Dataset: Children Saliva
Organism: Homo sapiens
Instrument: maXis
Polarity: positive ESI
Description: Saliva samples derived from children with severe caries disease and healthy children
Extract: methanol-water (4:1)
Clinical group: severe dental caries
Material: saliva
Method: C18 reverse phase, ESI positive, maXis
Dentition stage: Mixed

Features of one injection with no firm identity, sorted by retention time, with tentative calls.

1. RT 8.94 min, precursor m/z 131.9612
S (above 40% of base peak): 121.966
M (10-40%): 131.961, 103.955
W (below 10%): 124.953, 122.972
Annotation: Likely inorganic or metal-containing ion. Confidence 0.80.

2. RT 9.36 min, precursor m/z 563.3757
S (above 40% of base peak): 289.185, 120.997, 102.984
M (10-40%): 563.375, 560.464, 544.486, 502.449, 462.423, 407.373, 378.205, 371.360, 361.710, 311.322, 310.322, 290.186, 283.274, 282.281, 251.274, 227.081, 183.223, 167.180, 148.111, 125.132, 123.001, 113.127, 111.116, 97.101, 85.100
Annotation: Small ions: 167.180 C12H23+, 125.132 C9H17+, 111.116 C8H15+, 97.101 C7H13+. Formula: undetermined. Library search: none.

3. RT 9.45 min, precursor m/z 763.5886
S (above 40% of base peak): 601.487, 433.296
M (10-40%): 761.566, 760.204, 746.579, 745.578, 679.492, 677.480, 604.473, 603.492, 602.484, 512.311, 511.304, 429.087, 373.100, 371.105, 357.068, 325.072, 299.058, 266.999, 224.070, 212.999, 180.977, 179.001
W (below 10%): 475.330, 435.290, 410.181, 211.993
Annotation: Neutral losses: H2O to 745.578. Formula: undetermined. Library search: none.

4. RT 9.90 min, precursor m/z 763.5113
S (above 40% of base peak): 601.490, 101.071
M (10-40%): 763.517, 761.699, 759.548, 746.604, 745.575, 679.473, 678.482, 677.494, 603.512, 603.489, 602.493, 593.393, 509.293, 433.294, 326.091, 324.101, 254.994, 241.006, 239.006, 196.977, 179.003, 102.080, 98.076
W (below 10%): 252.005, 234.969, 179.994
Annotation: Small ions: 101.071 C4H9N2O+. Formula: undetermined. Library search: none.

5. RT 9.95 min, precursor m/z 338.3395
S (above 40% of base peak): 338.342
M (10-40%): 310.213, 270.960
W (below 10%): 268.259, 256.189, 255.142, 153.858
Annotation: Tentative composition C22H44NO+. This scan alone may not settle the call.

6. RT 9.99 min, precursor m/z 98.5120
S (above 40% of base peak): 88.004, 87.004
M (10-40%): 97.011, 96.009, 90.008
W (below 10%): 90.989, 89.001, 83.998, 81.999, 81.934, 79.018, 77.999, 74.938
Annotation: Formula: undetermined. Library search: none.
